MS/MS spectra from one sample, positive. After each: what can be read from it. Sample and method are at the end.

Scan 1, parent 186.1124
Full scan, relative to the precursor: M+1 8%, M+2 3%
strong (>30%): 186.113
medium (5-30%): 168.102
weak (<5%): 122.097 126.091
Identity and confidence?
C9H16NO3+; most likely C9H15NO3 as [M+H]+. No structure assigned. Retention time: 10.0 min. Energy setting: 30.
Chance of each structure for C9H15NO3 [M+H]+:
Ecgonine, CN1C2CCC1C(C(=O)O)C(O)C2 0.38
3-(2-oxoazepan-1-yl)propanoic acid, O=C(O)CCN1CCCCCC1=O 0.04
other 0.58
Peak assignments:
122.097 = C8H12N+
126.091 = C7H12NO+
168.102 = C9H14NO2+
186.113 = C9H16NO3+ precursor

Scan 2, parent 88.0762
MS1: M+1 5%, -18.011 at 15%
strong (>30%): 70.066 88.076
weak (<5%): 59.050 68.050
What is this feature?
Composition C4H10NO+; not identified further. Retention time: 10.0 min. Energy setting: 30.
Chance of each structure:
Diethanolamine, OCCNCCO as [M+H-H2O]+ 0.28
1,2-dimethylaziridin-2-ol, CN1CC1(C)O as [M+H]+ 0.05
2-(1-Aziridinyl)ethanol, OCCN1CC1 as [M+H]+ 0.04
other 0.63
Peak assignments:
70.066 = C4H8N+
88.076 = C4H10NO+ precursor

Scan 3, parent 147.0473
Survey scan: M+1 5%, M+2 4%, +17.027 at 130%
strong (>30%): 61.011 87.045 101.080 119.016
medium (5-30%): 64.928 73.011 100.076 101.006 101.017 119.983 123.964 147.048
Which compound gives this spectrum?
Best ion formula, uncertain: C6H11O2S+. Retention time: 10.0 min. Energy setting: 30.
Peak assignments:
61.011 = C2H5S+
73.011 = C3H5S+
87.045 = C4H7O2+
101.006 = C4H5OS+
119.016 = C4H7O2S+
147.048 = C6H11O2S+ precursor

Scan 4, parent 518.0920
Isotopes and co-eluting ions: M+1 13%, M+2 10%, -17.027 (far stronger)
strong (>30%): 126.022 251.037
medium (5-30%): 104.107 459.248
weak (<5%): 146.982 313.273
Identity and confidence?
Tentative formulas, best first: C15H24N3O15S+, score 0.14. Small ions: 104.107 C5H14NO+. Retention time: 10.1 min. Energy setting: 30.

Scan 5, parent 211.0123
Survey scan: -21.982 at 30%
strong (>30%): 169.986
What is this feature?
Reads as inorganic or metal-containing ion. A better scan would help confirm this. Retention time: 10.1 min. Energy setting: 30.

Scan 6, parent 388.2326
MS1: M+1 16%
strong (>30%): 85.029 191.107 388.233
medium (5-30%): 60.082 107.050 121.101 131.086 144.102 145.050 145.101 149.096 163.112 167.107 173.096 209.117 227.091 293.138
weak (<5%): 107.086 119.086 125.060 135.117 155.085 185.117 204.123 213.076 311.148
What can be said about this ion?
C19H34NO7+; most likely C19H33NO7 as [M+H]+. No structure assigned. Class: Fatty Acyls. Retention time: 10.3 min. Energy setting: 30.
Peak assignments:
60.082 = C3H10N+
85.029 = C4H5O2+
107.050 = C7H7O+
121.101 = C9H13+
131.086 = C10H11+
144.102 = C7H14NO2+
145.050 = C6H9O4+
145.101 = C11H13+
149.096 = C10H13O+
163.112 = C11H15O+
167.107 = C10H15O2+
173.096 = C12H13O+
191.107 = C12H15O2+
209.117 = C12H17O3+
227.091 = C11H15O5+
293.138 = C16H21O5+
388.233 = C19H34NO7+ precursor

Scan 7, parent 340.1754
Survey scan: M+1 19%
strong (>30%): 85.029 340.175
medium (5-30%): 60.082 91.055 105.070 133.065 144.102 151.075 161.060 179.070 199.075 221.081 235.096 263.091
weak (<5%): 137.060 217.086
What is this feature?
Tentatively the lipid CAR 10:4;O2 (C17H25NO6, [M+H]+). Retention time: 10.3 min. Energy setting: 30.
Peak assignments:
60.082 = C3H10N+
85.029 = C4H5O2+
91.055 = C7H7+
105.070 = C8H9+
133.065 = C9H9O+
144.102 = C7H14NO2+
151.075 = C9H11O2+
161.060 = C10H9O2+
179.070 = C10H11O3+
221.081 = C12H13O4+
235.096 = C13H15O4+
263.091 = C14H15O5+
340.175 = C17H26NO6+ precursor

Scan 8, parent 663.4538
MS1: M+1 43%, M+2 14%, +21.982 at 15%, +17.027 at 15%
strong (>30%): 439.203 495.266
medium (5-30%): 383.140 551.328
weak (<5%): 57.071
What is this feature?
Tentatively Tris(2,4-di-tert-butylphenyl)phosphate, CC(C)(C)c1ccc(OP(=O)(Oc2ccc(C(C)(C)C)cc2C(C)(C)C)Oc2ccc(C(C)(C)C)cc2C(C)(C)C)c(C(C)(C)C)c1 (C42H63O4P, [M+H]+). Class: Organic phosphoric acids and derivatives. Retention time: 10.4 min. Energy setting: 30.
Chance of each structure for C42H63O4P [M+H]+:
Tris(2,4-di-tert-butylphenyl)phosphate, CC(C)(C)c1ccc(OP(=O)(Oc2ccc(C(C)(C)C)cc2C(C)(C)C)Oc2ccc(C(C)(C)C)cc2C(C)(C)C)c(C(C)(C)C)c1 0.51
tris(3,5-ditert-butylphenyl) phosphate, CC(C)(C)c1cc(OP(=O)(Oc2cc(C(C)(C)C)cc(C(C)(C)C)c2)Oc2cc(C(C)(C)C)cc(C(C)(C)C)c2)cc(C(C)(C)C)c1 0.04
other 0.45
Peak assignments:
383.140 = C22H24O4P+
439.203 = C26H32O4P+
495.266 = C30H40O4P+
551.328 = C34H48O4P+

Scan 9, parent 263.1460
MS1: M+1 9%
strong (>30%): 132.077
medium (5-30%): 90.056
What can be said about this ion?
Composition C8H19N6O4+; not identified further. Class: Carboxylic acids and derivatives. Retention time: 10.4 min. Energy setting: 30.
Peak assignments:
90.056 = C3H8NO2+
132.077 = C4H10N3O2+

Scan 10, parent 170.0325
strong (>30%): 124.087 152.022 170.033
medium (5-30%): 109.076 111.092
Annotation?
Composition C4H9KN3O2+; not identified further. This ion alone may not settle the call. Retention time: 10.5 min. Energy setting: 30.

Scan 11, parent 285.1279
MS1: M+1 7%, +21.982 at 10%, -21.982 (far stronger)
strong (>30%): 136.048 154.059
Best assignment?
Best ion formula, uncertain: C8H18N6NaO4+. Retention time: 10.5 min. Energy setting: 30.
Peak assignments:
136.048 = C4H7N3NaO+
154.059 = C4H9N3NaO2+

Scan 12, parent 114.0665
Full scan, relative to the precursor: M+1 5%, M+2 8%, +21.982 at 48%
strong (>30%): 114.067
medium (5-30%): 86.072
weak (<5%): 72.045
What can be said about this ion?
Tentatively Creatinine, CN1CC(=O)NC1=N or a related isomer (C4H7N3O, [M+H]+). Retention time: 10.5 min. Energy setting: 30.
Chance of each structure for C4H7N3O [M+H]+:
Creatinine, CN1CC(=O)NC1=N 0.34
other 0.66
Peak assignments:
72.045 = C3H6NO+
86.072 = C3H8N3+
114.067 = C4H8N3O+ precursor

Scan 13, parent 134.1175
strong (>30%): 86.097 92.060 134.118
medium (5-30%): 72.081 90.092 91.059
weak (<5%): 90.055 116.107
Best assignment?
Composition C6H16NO2+; not identified further. The spectrum may be mixed. Retention time: 10.5 min. Energy setting: 30.

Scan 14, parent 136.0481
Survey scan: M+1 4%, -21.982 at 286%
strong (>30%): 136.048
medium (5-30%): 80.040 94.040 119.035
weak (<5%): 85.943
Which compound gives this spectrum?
Composition C4H7N3NaO+; not identified further. This ion alone may not settle the call. Retention time: 10.5 min. Energy setting: 30.

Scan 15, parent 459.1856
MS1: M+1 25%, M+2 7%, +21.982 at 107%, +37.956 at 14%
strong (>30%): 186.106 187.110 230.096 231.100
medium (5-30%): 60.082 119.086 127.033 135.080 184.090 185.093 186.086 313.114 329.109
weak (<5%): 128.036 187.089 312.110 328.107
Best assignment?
Tentatively Ergothioneine, C[N+](C)(C)C(Cc1cnc([S-])[nH]1)C(=O)O (C9H15N3O2S, [2M+H]+). This ion alone may not settle the call. Retention time: 10.6 min. Energy setting: 30.
Peak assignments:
60.082 = C3H10N+
119.086 = C9H11+
127.033 = C5H7N2S+
135.080 = C9H11O+
184.090 = C8H14N3S+
185.093 = C8H13N2O3+
186.106 = C8H16N3S+
230.096 = C9H16N3O2S+

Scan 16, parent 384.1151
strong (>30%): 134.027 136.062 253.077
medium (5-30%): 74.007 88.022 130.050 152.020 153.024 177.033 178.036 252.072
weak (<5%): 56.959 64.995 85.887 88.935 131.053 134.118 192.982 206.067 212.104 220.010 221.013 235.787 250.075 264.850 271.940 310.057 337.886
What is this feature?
Small ions: 136.062 C5H6N5+, 130.050 C5H8NO3+. The spectrum may be mixed. Retention time: 10.6 min. Energy setting: 30.

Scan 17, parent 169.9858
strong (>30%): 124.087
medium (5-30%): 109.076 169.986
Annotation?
No confident match or formula. The spectrum may be mixed. Retention time: 10.6 min. Energy setting: 30.

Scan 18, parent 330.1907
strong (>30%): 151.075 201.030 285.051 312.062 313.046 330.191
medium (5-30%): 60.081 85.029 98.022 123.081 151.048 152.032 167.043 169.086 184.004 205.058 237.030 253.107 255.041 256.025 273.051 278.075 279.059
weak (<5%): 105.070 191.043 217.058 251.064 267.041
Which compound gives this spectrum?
Composition C16H28NO6+; not identified further. A better scan would help confirm this. The spectrum may be mixed. Retention time: 10.7 min. Energy setting: 30.

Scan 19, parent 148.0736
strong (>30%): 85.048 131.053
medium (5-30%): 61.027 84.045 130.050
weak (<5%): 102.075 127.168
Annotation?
Small ions: 84.045 C4H6NO+. The spectrum may be mixed. Retention time: 10.7 min. Energy setting: 30.

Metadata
Sample origin: Mus musculus
MS platform: Thermo Q Exactive HF-X Orbitrap
Run details: material: Liver; treatment: fed (control); genotype: wild type; extract: acetonitrile/methanol/water 4/4/2; method: HILIC positive mode; chromatography: HILIC; Merck ZIC-HILIC (2.1x100 mm, 3.5 μm)
Dataset: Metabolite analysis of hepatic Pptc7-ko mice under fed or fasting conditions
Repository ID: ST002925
